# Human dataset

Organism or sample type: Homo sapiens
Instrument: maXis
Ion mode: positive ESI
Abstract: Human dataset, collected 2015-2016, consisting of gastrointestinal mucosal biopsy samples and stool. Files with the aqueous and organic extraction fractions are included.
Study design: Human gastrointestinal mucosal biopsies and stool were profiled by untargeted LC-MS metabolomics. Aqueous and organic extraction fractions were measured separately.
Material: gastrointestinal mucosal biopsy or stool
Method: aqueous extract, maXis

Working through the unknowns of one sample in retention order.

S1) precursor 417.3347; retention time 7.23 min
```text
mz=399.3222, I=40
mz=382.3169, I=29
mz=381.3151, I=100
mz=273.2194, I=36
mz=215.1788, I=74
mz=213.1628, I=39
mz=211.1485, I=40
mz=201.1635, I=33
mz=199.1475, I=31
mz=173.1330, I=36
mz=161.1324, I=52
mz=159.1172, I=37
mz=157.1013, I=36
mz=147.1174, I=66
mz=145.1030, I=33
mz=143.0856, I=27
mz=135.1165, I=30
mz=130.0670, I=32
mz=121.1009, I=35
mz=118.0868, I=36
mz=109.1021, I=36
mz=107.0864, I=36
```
Likely 5beta-cholestane-3alpha,7alpha,12alpha,24,26-pentol, CC(CO)C(O)CCC(C)C1CCC2C3C(O)CC4CC(O)CCC4(C)C3CC(O)C12C or a close isomer (C27H48O5, [M+H-2H2O]+). Likely class: Steroids and steroid derivatives.
Peaks: m/z 381.3151 C27H41O+ loss of 2 H2O | m/z 273.2194 C19H29O+ loss of C8H16O2 | m/z 215.1788 C16H23+ | m/z 213.1628 C16H21+ | m/z 211.1485 C16H19+ | m/z 201.1635 C15H21+ | m/z 199.1475 C15H19+ | m/z 173.1330 C13H17+ | m/z 161.1324 C12H17+ | m/z 159.1172 C12H15+ | m/z 157.1013 C12H13+ | m/z 147.1174 C11H15+ | m/z 143.0856 C11H11+ | m/z 135.1165 C10H15+ | m/z 121.1009 C9H13+ | m/z 109.1021 C8H13+ | m/z 107.0864 C8H11+

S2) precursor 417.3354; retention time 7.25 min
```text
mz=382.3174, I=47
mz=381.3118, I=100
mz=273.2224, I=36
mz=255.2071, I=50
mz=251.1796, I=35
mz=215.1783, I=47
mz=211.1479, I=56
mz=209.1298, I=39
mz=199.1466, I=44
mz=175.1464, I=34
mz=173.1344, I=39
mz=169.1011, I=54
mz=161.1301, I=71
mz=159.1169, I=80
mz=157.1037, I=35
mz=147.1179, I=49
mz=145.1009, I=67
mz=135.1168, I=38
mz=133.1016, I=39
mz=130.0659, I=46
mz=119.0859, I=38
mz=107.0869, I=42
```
Ion formula C27H45O3+; adduct and structure open. This scan alone may not settle the call.

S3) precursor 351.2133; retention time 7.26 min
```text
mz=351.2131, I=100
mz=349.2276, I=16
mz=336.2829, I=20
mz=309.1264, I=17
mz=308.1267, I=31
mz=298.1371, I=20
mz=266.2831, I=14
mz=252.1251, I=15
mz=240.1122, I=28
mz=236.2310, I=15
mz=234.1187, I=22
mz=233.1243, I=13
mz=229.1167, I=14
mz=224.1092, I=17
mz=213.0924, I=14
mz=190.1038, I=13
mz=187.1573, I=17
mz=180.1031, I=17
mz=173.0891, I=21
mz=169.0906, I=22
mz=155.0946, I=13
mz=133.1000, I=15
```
Tentative composition C18H32NaO5+. The call may need more than this one scan. Some main peaks are unassigned, so the spectrum may be mixed.

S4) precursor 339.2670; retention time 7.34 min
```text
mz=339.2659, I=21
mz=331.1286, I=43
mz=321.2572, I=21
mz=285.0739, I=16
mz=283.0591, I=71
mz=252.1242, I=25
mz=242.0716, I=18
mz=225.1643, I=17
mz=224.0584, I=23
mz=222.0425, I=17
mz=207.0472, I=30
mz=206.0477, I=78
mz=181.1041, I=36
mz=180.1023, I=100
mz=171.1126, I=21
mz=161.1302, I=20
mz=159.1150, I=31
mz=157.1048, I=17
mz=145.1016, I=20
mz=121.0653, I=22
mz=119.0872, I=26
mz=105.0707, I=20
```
Neutral losses: H2O to 321.2572. Fragments with one fitting formula: 145.1016 C11H13+, 121.0653 C8H9O+, 105.0707 C8H9+. No confident formula. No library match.

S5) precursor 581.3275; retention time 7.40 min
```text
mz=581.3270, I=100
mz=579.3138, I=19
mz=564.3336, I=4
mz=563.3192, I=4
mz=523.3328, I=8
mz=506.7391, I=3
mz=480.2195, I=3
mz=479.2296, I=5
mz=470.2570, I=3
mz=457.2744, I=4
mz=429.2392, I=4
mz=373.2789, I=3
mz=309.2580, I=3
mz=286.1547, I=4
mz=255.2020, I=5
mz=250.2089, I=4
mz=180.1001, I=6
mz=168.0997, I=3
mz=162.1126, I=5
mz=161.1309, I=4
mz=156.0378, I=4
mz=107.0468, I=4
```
Neutral losses: H2O to 563.3192. No confident formula. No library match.

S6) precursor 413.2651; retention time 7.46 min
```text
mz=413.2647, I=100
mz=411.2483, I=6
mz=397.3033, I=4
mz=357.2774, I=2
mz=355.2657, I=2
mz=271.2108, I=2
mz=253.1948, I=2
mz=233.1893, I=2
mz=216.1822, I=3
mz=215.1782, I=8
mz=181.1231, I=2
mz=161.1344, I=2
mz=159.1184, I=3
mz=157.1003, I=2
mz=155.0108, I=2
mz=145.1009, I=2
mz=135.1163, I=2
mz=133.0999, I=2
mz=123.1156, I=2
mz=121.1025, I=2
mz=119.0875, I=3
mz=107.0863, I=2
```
Tentative composition C24H38NaO4+. Likely class: Steroids and steroid derivatives.
Peaks: m/z 413.2647 precursor | m/z 253.1948 C19H25+ loss of C5H13NaO4 | m/z 233.1893 C16H25O+ loss of C8H13NaO3 | m/z 181.1231 C11H17O2+ | m/z 157.1003 C12H13+ | m/z 145.1009 C11H13+ | m/z 135.1163 C10H15+ | m/z 123.1156 C9H15+ | m/z 107.0863 C8H11+
Structure candidates for C24H38O4 [M+Na]+, most likely first: Apocholic acid, CC(CCC(=O)O)C1CCC2=C3CCC4CC(O)CCC4(C)C3CC(O)C21C 0.25 | something else 0.75

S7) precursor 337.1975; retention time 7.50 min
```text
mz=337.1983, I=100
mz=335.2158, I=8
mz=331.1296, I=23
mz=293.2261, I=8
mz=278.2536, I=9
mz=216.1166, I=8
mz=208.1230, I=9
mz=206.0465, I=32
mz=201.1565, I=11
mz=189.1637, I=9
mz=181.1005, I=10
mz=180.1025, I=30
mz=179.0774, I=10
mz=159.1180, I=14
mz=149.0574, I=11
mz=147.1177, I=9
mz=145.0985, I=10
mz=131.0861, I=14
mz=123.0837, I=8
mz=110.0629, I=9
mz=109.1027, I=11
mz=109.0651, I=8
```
Fragments with one fitting formula: 147.1177 C11H15+, 131.0861 C10H11+, 109.0651 C7H9O+. No confident formula. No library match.

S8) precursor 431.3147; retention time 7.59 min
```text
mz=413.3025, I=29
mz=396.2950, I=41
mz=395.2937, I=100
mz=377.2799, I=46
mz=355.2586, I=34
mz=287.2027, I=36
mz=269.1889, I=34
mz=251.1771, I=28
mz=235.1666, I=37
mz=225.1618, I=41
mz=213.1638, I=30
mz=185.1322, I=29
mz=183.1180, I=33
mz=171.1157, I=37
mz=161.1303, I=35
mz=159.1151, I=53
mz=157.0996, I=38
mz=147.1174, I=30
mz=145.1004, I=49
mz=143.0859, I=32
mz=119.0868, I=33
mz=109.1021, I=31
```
Ion formula C27H43O4+; adduct and structure open. This scan alone may not settle the call.

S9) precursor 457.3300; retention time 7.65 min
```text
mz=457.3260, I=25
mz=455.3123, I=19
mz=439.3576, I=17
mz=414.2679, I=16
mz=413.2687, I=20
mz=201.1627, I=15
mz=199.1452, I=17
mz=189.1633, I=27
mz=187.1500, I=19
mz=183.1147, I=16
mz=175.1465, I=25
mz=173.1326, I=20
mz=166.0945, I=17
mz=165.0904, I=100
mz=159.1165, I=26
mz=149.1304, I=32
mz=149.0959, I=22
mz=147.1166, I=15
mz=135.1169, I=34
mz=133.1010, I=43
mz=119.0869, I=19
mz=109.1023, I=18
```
Tentative composition C29H45O4+.
Peaks: m/z 457.3260 precursor | m/z 413.2687 C26H37O4+ loss of C3H8 | m/z 201.1627 C15H21+ | m/z 189.1633 C14H21+ | m/z 173.1326 C13H17+ | m/z 165.0904 C10H13O2+ | m/z 159.1165 C12H15+ | m/z 149.0959 C10H13O+ | m/z 147.1166 C11H15+ | m/z 135.1169 C10H15+ | m/z 133.1010 C10H13+

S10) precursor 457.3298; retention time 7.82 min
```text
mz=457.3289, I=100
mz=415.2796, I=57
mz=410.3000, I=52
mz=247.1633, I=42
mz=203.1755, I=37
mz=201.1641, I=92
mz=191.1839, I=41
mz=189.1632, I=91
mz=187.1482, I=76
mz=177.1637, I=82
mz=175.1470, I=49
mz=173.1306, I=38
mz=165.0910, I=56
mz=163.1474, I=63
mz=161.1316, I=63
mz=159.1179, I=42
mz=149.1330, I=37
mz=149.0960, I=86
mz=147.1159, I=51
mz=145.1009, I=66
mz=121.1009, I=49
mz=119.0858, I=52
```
Tentative composition C29H45O4+.
Peaks: m/z 457.3289 precursor | m/z 201.1641 C15H21+ | m/z 189.1632 C14H21+ | m/z 187.1482 C14H19+ | m/z 177.1637 C13H21+ | m/z 175.1470 C13H19+ | m/z 165.0910 C10H13O2+ | m/z 163.1474 C12H19+ | m/z 161.1316 C12H17+ | m/z 149.1330 C11H17+ | m/z 149.0960 C10H13O+ | m/z 147.1159 C11H15+ | m/z 145.1009 C11H13+ | m/z 121.1009 C9H13+ | m/z 119.0858 C9H11+

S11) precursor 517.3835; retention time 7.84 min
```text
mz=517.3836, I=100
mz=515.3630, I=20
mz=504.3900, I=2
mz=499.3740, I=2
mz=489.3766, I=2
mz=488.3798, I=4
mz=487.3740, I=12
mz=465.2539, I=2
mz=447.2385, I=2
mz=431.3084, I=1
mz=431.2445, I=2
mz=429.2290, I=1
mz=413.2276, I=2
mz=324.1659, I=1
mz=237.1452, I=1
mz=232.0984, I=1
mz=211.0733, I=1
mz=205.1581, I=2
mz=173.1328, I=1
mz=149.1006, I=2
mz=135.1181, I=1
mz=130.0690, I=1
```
Neutral losses: CH2O to 487.3740. Fragments with one fitting formula: 173.1328 C13H17+. No confident formula. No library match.

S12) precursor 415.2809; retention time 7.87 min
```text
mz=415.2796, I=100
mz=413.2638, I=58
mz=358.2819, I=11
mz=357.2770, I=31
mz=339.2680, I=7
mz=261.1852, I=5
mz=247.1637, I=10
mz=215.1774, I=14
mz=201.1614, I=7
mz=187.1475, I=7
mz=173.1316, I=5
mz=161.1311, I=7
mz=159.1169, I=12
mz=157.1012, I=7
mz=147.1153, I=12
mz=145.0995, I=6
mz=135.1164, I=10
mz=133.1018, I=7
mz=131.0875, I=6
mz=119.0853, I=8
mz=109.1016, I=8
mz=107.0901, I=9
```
Ion formula C24H40NaO4+; adduct and structure open. Likely class: Steroids and steroid derivatives.
Peaks: m/z 415.2796 precursor | m/z 339.2680 C24H35O+ loss of H5NaO3 | m/z 261.1852 C17H25O2+ loss of C7H15NaO2 | m/z 187.1475 C14H19+ | m/z 173.1316 C13H17+ | m/z 159.1169 C12H15+ | m/z 157.1012 C12H13+ | m/z 135.1164 C10H15+ | m/z 133.1018 C10H13+ | m/z 119.0853 C9H11+ | m/z 109.1016 C8H13+

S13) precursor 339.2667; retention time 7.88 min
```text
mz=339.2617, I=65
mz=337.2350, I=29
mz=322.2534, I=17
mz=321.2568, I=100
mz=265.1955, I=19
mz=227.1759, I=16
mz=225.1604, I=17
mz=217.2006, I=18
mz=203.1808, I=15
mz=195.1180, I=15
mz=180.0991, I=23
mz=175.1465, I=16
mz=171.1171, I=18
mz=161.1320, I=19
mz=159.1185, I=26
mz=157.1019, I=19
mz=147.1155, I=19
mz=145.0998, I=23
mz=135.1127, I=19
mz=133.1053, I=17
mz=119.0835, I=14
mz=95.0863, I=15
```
Neutral losses: H2O to 321.2568. Tentative formulas, best first: C24H35O+ 0.83. Assuming C24H35O+: main product ions: 321.2568 C24H33+, 265.1955 C20H25+, 171.1171 C13H15+, 161.1320 C12H17+, 157.1019 C12H13+, 95.0863 C7H11+. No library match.

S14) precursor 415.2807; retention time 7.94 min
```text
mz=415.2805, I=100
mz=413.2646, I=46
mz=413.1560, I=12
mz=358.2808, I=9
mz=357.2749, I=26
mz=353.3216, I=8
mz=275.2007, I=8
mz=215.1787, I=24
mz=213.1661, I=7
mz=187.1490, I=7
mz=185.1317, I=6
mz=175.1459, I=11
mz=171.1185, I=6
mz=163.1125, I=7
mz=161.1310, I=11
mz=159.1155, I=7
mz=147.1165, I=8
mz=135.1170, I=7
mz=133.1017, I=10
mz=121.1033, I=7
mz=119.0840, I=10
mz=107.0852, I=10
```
Ion formula C24H40NaO4+; adduct and structure open. Likely class: Steroids and steroid derivatives.
Peaks: m/z 415.2805 precursor | m/z 357.2749 C22H38NaO2+ loss of C2H2O2 | m/z 275.2007 C18H27O2+ loss of C6H13NaO2 | m/z 215.1787 C16H23+ | m/z 187.1490 C14H19+ | m/z 185.1317 C14H17+ | m/z 163.1125 C11H15O+ | m/z 147.1165 C11H15+ | m/z 135.1170 C10H15+ | m/z 133.1017 C10H13+ | m/z 107.0852 C8H11+

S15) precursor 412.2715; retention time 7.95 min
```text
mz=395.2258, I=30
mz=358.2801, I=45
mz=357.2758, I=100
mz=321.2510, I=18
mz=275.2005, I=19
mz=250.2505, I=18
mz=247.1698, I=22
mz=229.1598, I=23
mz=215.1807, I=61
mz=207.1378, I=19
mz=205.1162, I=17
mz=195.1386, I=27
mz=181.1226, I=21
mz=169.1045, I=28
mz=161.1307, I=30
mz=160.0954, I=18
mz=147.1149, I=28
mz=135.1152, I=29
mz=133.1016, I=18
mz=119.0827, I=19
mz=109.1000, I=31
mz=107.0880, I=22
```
Fragments with one fitting formula: 133.1016 C10H13+. No confident formula. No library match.
